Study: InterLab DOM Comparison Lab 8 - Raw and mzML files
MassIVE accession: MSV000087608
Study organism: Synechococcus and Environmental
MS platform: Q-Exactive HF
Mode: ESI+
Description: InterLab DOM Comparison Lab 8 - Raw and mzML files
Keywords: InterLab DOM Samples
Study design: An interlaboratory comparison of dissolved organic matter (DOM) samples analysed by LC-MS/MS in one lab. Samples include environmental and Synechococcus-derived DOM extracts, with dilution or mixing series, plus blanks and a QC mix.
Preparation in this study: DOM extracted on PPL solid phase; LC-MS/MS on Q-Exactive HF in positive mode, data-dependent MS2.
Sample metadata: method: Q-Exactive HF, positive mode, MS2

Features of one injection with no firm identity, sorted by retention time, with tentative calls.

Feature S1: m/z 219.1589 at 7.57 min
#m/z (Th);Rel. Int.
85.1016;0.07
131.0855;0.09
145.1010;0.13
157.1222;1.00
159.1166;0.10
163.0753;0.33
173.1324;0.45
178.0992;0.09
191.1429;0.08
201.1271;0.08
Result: [M+H]+ of C11H22O4, probably 2-(2-hydroxyethoxy)ethyl heptanoate, CCCCCCC(=O)OCCOCCO. Class: Fatty Acyls. (p = 0.70).
Assigned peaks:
- m/z 85.1016 C6H13+ from *CCCCCC
- m/z 131.0855 C10H11+ loss of CH12O4
- m/z 157.1222 C9H17O2+ from *CCOC(=O)CCCCCC
Structure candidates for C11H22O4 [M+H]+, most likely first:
- 2-(2-hydroxyethoxy)ethyl heptanoate, CCCCCCC(=O)OCCOCCO (70%)
- other (30%)

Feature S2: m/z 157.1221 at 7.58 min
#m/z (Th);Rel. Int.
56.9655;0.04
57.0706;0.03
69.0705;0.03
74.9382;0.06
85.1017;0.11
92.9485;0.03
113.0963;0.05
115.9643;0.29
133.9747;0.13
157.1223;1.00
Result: Ion formula C9H17O2+; adduct and structure open. Possibly formed in the source.

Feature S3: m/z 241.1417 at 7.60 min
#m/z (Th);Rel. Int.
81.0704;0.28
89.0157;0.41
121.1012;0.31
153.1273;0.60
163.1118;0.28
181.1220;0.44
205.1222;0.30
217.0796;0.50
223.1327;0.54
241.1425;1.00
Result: Mass differences fit H2O to 223.1327, 2 H2O to 205.1222, C2H4O2 to 181.1220. Small ions: 163.1118 C11H15O+, 153.1273 C10H17O+, 121.1012 C9H13+. Formula: undetermined. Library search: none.

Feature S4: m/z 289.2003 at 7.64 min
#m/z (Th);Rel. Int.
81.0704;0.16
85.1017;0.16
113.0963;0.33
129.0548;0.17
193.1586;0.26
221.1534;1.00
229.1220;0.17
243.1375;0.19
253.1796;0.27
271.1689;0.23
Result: Mass differences fit 2 H2O to 253.1796. Candidate ion formulas, none certain: C15H29O5+, score 0.58. Top candidate: [M+H]+ of C15H28O5. Assuming C15H29O5+: fragments: 253.1796 C15H25O3+, 221.1534 C14H21O2+, 193.1586 C13H21O+, 129.0548 C6H9O3+, 113.0963 C7H13O+, 85.1017 C6H13+, 81.0704 C6H9+. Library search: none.

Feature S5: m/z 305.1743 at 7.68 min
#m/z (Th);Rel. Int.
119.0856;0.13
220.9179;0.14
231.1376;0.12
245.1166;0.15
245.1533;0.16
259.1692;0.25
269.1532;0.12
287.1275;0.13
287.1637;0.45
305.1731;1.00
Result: Mass differences fit H2O to 287.1637, 2 H2O to 269.1532, CH2O2 to 259.1692, C2H4O2 to 245.1533. Candidate ion formulas, none certain: C18H25O4+, score 0.93. Assuming C18H25O4+: fragments: 287.1637 C18H23O3+, 269.1532 C18H21O2+, 259.1692 C17H23O2+, 245.1533 C16H21O2+, 245.1166 C15H17O3+, 231.1376 C15H19O2+, 119.0856 C9H11+. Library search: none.

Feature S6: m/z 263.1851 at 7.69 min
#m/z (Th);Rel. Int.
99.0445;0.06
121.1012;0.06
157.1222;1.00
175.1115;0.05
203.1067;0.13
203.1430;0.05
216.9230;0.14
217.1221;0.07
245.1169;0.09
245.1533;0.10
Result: [M+H]+ of C13H26O5, probably 2-[2-(2-hydroxyethoxy)ethoxy]ethyl heptanoate, CCCCCCC(=O)OCCOCCOCCO. Class: Fatty Acyls. (p = 0.70).
Assigned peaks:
- m/z 99.0445 C5H7O2+ loss of C8H20O3
- m/z 121.1012 C9H13+ loss of C4H14O5
- m/z 157.1222 C9H17O2+ from *CCOC(=O)CCCCCC
- m/z 175.1115 C12H15O+ loss of CH12O4
Structure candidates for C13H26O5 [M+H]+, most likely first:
- 2-[2-(2-hydroxyethoxy)ethoxy]ethyl heptanoate, CCCCCCC(=O)OCCOCCOCCO (70%)
- other (30%)

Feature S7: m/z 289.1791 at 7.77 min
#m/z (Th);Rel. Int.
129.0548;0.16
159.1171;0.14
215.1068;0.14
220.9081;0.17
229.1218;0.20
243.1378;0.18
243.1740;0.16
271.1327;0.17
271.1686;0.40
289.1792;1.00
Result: Ion formula C18H25O3+; adduct and structure open. Possibly formed in the source. (p = 0.91).
Assigned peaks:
- m/z 129.0548 C6H9O3+ loss of C12H16
- m/z 159.1171 C12H15+ loss of C6H10O3
- m/z 215.1068 C14H15O2+ loss of C4H10O
- m/z 229.1218 C15H17O2+ loss of C3H8O
- m/z 243.1378 C16H19O2+ loss of C2H6O
- m/z 243.1740 C17H23O+ loss of CH2O2
- m/z 289.1792 C18H25O3+ precursor

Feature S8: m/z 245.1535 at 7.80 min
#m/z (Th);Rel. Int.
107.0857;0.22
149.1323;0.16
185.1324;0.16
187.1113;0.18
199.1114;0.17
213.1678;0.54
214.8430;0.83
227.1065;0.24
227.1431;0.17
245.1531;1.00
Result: Ion formula probably C16H21O2+. (p = 0.77).
Assigned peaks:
- m/z 107.0857 C8H11+ loss of C8H10O2
- m/z 149.1323 C11H17+ loss of C5H4O2
- m/z 185.1324 C14H17+ loss of C2H4O2
- m/z 187.1113 C13H15O+ loss of C3H6O
- m/z 199.1114 C14H15O+ loss of C2H6O
- m/z 227.1431 C16H19O+ loss of H2O
- m/z 245.1531 C16H21O2+ precursor

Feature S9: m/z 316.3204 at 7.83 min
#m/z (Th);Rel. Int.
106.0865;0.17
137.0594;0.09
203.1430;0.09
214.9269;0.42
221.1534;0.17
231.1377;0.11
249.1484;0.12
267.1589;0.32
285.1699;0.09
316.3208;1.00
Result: Small ions: 106.0865 C4H12NO2+. Formula: undetermined. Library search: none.

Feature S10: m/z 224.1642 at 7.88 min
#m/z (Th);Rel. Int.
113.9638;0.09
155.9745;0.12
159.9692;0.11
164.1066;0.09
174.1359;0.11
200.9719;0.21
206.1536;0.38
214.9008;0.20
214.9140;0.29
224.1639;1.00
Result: Ion formula C13H22NO2+; adduct and structure open.

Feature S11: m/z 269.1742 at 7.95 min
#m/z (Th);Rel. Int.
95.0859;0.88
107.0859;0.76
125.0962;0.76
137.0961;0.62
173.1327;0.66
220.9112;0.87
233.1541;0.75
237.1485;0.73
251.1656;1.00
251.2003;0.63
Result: Ion C15H25O4+, likely [M+H]+ of C15H24O4; structure open. (p = 0.84).
Assigned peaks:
- m/z 95.0859 C7H11+ loss of C8H14O4
- m/z 107.0859 C8H11+ loss of C7H14O4
- m/z 125.0962 C8H13O+ loss of C7H12O3
- m/z 137.0961 C9H13O+ loss of C6H12O3
- m/z 173.1327 C13H17+ loss of C2H8O4
- m/z 233.1541 C15H21O2+ loss of 2 H2O
- m/z 237.1485 C14H21O3+ loss of CH4O

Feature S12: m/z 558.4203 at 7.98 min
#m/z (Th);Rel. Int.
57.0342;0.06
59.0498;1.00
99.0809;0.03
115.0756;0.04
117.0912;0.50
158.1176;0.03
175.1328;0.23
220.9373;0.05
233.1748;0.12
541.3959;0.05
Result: [M+NH4]+ of C27H56O10, probably PPG (9), CC(O)COC(C)COC(C)COC(C)COC(C)COC(C)COC(C)COC(C)COC(C)CO. Class: Organooxygen compounds. (p = 0.85).
Assigned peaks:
- m/z 57.0342 C3H5O+
- m/z 59.0498 C3H7O+
- m/z 117.0912 C6H13O2+
- m/z 175.1328 C9H19O3+
- m/z 233.1748 C12H25O4+
- m/z 541.3959 C27H57O10+ loss of NH3
Structure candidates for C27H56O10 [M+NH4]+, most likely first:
- PPG (9), CC(O)COC(C)COC(C)COC(C)COC(C)COC(C)COC(C)COC(C)COC(C)CO (85%)
- other (15%)

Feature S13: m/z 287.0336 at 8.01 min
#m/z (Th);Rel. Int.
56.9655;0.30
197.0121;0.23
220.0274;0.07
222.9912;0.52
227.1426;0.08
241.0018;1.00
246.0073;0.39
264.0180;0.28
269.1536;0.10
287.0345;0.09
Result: Reads as metal adduct ion. (p = 0.58)

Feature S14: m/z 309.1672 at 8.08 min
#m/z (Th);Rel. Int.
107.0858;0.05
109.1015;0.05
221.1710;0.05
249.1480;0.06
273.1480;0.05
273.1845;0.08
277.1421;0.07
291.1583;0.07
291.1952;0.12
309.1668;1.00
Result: Ion C15H26NaO5+, likely [M+Na]+ of C15H26O5; structure open. Another ion of the same compound would help confirm this. (p = 0.93).
Assigned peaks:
- m/z 107.0858 C8H11+
- m/z 109.1015 C8H13+
- m/z 249.1480 C15H21O3+ loss of H5NaO2
- m/z 277.1421 C14H22NaO4+ loss of CH4O
- m/z 309.1668 C15H26NaO5+ precursor

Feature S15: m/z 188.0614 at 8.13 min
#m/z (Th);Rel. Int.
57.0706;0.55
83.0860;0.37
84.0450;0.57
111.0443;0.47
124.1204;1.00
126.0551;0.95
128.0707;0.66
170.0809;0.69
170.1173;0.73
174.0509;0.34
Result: Small ions: 128.0707 C6H10NO2+, 126.0551 C6H8NO2+, 111.0443 C6H7O2+. Formula: undetermined. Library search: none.

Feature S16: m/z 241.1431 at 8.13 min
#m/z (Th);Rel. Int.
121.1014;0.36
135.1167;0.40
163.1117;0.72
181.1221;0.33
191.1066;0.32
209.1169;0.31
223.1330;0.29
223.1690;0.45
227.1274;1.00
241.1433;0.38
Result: Ion C13H21O4+, likely [M+H]+ of C13H20O4; structure open. (p = 0.88).
Assigned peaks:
- m/z 121.1014 C9H13+ loss of C4H8O4
- m/z 135.1167 C10H15+ loss of C3H6O4
- m/z 163.1117 C11H15O+ loss of C2H6O3
- m/z 181.1221 C11H17O2+ loss of C2H4O2
- m/z 191.1066 C12H15O2+ loss of CH6O2
- m/z 209.1169 C12H17O3+ loss of CH4O
- m/z 223.1330 C13H19O3+ loss of H2O
- m/z 227.1274 C12H19O4+ loss of CH2
- m/z 241.1433 C13H21O4+ precursor

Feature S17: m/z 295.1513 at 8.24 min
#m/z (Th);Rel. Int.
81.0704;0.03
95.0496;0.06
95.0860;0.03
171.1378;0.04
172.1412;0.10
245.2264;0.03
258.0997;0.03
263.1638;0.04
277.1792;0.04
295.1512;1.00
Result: Ion C14H24NaO5+, likely [M+Na]+ of C14H24O5; structure open. Another ion of the same compound would help confirm this. (p = 0.93).
Assigned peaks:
- m/z 81.0704 C6H9+
- m/z 95.0496 C6H7O+
- m/z 95.0860 C7H11+
- m/z 171.1378 C10H19O2+ loss of C4H5NaO3
- m/z 295.1512 C14H24NaO5+ precursor

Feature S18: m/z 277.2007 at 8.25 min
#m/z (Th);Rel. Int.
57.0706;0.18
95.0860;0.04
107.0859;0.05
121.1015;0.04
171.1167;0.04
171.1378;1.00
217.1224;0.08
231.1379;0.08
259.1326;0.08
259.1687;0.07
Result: Ion formula probably C14H29O5+. This spectrum alone may not be enough to confirm it. (p = 0.74).
Assigned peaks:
- m/z 57.0706 C4H9+
- m/z 95.0860 C7H11+ loss of C7H18O5
- m/z 107.0859 C8H11+ loss of C6H18O5
- m/z 121.1015 C9H13+ loss of C5H16O5
- m/z 171.1378 C10H19O2+ loss of C4H10O3

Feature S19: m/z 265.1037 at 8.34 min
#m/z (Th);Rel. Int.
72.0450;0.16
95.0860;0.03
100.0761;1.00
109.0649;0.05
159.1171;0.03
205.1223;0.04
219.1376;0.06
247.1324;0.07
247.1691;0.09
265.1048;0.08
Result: Small ions: 100.0761 C5H10NO+. Candidate ion formulas, none certain: C10H21N2O2S2+, score 0.11. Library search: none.

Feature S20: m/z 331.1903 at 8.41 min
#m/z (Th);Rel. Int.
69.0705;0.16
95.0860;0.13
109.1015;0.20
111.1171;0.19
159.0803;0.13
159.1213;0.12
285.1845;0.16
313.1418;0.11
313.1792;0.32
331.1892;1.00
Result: Ion formula C20H27O4+; adduct and structure open. (p = 0.99).
Assigned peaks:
- m/z 69.0705 C5H9+
- m/z 95.0860 C7H11+
- m/z 109.1015 C8H13+
- m/z 111.1171 C8H15+
- m/z 159.0803 C11H11O+ loss of C9H16O3
- m/z 285.1845 C19H25O2+ loss of CH2O2
- m/z 331.1892 C20H27O4+ precursor

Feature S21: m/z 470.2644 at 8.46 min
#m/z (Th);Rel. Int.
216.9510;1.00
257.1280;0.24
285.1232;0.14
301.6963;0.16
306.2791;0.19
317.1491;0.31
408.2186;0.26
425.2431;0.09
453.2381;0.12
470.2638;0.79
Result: Ion formula C26H36N3O5+; adduct and structure open. A better scan would help confirm this.

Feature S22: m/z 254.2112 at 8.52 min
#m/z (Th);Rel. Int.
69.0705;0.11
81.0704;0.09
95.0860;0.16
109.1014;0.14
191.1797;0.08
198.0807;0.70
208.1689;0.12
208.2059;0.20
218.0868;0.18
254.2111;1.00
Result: Ion formula C15H28NO2+; adduct and structure open. (p = 0.98).
Assigned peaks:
- m/z 69.0705 C5H9+ loss of C10H19NO2
- m/z 81.0704 C6H9+ loss of C9H19NO2
- m/z 95.0860 C7H11+ loss of C8H17NO2
- m/z 109.1014 C8H13+ loss of C7H15NO2
- m/z 191.1797 C14H23+ loss of CH5NO2
- m/z 208.1689 C13H22NO+ loss of C2H6O
- m/z 208.2059 C14H26N+ loss of CH2O2
- m/z 254.2111 C15H28NO2+ precursor

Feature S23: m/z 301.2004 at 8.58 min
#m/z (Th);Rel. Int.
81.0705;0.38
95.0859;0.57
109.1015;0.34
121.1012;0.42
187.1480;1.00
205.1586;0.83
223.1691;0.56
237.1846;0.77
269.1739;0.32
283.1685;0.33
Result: Ion C16H29O5+, likely [M+H]+ of C16H28O5; structure open. (p = 0.83).
Assigned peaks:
- m/z 81.0705 C6H9+
- m/z 95.0859 C7H11+
- m/z 109.1015 C8H13+ loss of C8H16O5
- m/z 121.1012 C9H13+ loss of C7H16O5
- m/z 187.1480 C14H19+ loss of C2H10O5
- m/z 205.1586 C14H21O+ loss of C2H8O4
- m/z 223.1691 C14H23O2+ loss of C2H6O3
- m/z 237.1846 C15H25O2+ loss of CH2O2 + H2O

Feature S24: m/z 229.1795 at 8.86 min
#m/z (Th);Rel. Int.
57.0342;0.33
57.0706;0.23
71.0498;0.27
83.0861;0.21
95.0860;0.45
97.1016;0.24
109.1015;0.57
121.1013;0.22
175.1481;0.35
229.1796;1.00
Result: Ion C13H25O3+, likely [M+H]+ of C13H24O3; structure open. (p = 0.81).
Assigned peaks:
- m/z 57.0342 C3H5O+ loss of C10H20O2
- m/z 57.0706 C4H9+ loss of C9H16O3
- m/z 71.0498 C4H7O+ loss of C9H18O2
- m/z 83.0861 C6H11+ loss of C7H14O3
- m/z 95.0860 C7H11+ loss of C6H14O3
- m/z 97.1016 C7H13+ loss of C6H12O3
- m/z 109.1015 C8H13+ loss of C5H12O3
- m/z 121.1013 C9H13+ loss of C4H12O3
- m/z 175.1481 C13H19+ loss of 3 H2O
- m/z 229.1796 C13H25O3+ precursor
Structure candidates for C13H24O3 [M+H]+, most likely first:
- 12-keto tridecanoic acid, CC(=O)CCCCCCCCCCC(=O)O (15%)
- other (85%)

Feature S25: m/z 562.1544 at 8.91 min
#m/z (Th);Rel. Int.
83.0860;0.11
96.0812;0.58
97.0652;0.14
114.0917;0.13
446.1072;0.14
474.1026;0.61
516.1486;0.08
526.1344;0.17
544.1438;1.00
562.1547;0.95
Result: Mass differences fit 2 H2O to 526.1344. Small ions: 114.0917 C6H12NO+, 97.0652 C6H9O+, 96.0812 C6H10N+, 83.0860 C6H11+. Candidate ion formulas, none certain: C18H32N3O15S+, score 0.20. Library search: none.

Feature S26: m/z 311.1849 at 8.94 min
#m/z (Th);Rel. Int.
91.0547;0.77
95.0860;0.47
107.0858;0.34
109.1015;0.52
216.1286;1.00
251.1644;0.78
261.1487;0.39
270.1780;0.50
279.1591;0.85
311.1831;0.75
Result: Mass differences fit CH4O to 279.1591, C2H4O2 to 251.1644. Small ions: 109.1015 C8H13+, 107.0858 C8H11+, 95.0860 C7H11+, 91.0547 C7H7+. Formula: undetermined. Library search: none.

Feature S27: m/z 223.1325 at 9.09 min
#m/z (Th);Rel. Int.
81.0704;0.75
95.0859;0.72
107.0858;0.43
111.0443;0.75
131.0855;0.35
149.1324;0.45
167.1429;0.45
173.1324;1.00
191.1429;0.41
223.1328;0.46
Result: Ion formula C13H19O3+; adduct and structure open. Possibly formed in the source. (p = 1.00).
Assigned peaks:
- m/z 81.0704 C6H9+ loss of C7H10O3
- m/z 95.0859 C7H11+ loss of C6H8O3
- m/z 107.0858 C8H11+ loss of C5H8O3
- m/z 111.0443 C6H7O2+ loss of C7H12O
- m/z 131.0855 C10H11+ loss of C3H8O3
- m/z 149.1324 C11H17+ loss of C2H2O3
- m/z 167.1429 C11H19O+ loss of C2O2
- m/z 223.1328 C13H19O3+ precursor

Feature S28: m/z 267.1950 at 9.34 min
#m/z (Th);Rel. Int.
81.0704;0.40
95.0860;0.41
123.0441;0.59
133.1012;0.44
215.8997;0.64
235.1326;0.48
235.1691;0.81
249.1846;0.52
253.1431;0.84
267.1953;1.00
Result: Ion formula C16H27O3+; adduct and structure open. (p = 0.99).
Assigned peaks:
- m/z 81.0704 C6H9+ loss of C10H18O3
- m/z 95.0860 C7H11+ loss of C9H16O3
- m/z 123.0441 C7H7O2+ loss of C9H20O
- m/z 133.1012 C10H13+ loss of C6H14O3
- m/z 235.1691 C15H23O2+ loss of CH4O
- m/z 249.1846 C16H25O2+ loss of H2O
- m/z 267.1953 C16H27O3+ precursor

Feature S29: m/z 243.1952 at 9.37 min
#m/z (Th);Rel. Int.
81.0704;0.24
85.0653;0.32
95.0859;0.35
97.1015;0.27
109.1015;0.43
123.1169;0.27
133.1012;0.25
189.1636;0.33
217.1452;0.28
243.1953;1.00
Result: Ion C14H27O3+, likely [M+H]+ of C14H26O3; structure open. (p = 0.87).
Assigned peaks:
- m/z 81.0704 C6H9+ loss of C8H18O3
- m/z 85.0653 C5H9O+ loss of C9H18O2
- m/z 95.0859 C7H11+ loss of C7H16O3
- m/z 97.1015 C7H13+ loss of C7H14O3
- m/z 109.1015 C8H13+ loss of C6H14O3
- m/z 123.1169 C9H15+ loss of C5H12O3
- m/z 133.1012 C10H13+ loss of C4H14O3
- m/z 189.1636 C14H21+ loss of 3 H2O
- m/z 243.1953 C14H27O3+ precursor

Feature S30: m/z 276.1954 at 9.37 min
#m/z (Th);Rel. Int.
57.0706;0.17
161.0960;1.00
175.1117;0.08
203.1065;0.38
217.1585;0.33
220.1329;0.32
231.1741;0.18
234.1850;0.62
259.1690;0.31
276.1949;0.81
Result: Ion C17H26NO2+, likely [M+H]+ of C17H25NO2; structure open. (p = 0.75).
Assigned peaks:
- m/z 57.0706 C4H9+
- m/z 161.0960 C11H13O+ loss of C6H13NO
- m/z 175.1117 C12H15O+ loss of C5H11NO
- m/z 203.1065 C13H15O2+ loss of C4H11N
- m/z 217.1585 C15H21O+ loss of C2H5NO
- m/z 220.1329 C13H18NO2+ loss of C4H8
- m/z 231.1741 C16H23O+ loss of CH3NO
- m/z 234.1850 C15H24NO+ loss of C2H2O
- m/z 259.1690 C17H23O2+ loss of NH3
- m/z 276.1949 C17H26NO2+ precursor

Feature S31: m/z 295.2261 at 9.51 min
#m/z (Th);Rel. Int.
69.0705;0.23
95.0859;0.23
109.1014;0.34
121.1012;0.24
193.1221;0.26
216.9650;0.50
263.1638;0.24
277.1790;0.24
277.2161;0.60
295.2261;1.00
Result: Ion C18H31O3+, likely [M+H]+ of C18H30O3; structure open. (p = 0.84).
Assigned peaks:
- m/z 69.0705 C5H9+
- m/z 95.0859 C7H11+
- m/z 109.1014 C8H13+ loss of C10H18O3
- m/z 121.1012 C9H13+ loss of C9H18O3
- m/z 193.1221 C12H17O2+ loss of C6H14O
- m/z 277.2161 C18H29O2+ loss of H2O
- m/z 295.2261 C18H31O3+ precursor

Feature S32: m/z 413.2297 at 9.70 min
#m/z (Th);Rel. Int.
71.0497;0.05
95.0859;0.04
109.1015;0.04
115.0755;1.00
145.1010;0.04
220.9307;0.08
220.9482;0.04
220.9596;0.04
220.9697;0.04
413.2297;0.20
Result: Candidate ion formulas, none certain: C18H38O8P+, score 0.78; C23H34NaO5+, score 0.10. Top candidate: [M+H]+ of C18H37O8P. Assuming C18H38O8P+: assigned ions: 145.1010 C11H13+, 115.0755 C6H11O2+, 95.0859 C7H11+, 71.0497 C4H7O+. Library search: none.

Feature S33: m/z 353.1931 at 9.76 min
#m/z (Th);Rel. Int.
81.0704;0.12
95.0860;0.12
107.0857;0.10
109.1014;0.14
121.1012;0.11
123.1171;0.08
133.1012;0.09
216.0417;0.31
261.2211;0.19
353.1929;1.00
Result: Ion formula probably C17H30NaO6+. Another ion of the same compound would help confirm this. (p = 0.87).
Assigned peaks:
- m/z 81.0704 C6H9+
- m/z 95.0860 C7H11+
- m/z 107.0857 C8H11+
- m/z 109.1014 C8H13+
- m/z 121.1012 C9H13+
- m/z 123.1171 C9H15+
- m/z 133.1012 C10H13+
- m/z 353.1929 C17H30NaO6+ precursor

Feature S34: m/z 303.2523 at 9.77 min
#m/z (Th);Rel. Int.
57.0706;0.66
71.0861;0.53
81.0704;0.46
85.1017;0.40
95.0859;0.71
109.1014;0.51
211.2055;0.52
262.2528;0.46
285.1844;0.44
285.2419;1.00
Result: Likely the lipid MG 14:0 (C17H34O4, [M+H]+). (p = 0.82).
Assigned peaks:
- m/z 57.0706 C4H9+
- m/z 71.0861 C5H11+
- m/z 81.0704 C6H9+
- m/z 85.1017 C6H13+
- m/z 95.0859 C7H11+
- m/z 109.1014 C8H13+ loss of C9H22O4
- m/z 211.2055 C14H27O+ loss of C3H8O3
- m/z 285.2419 C17H33O3+ loss of H2O
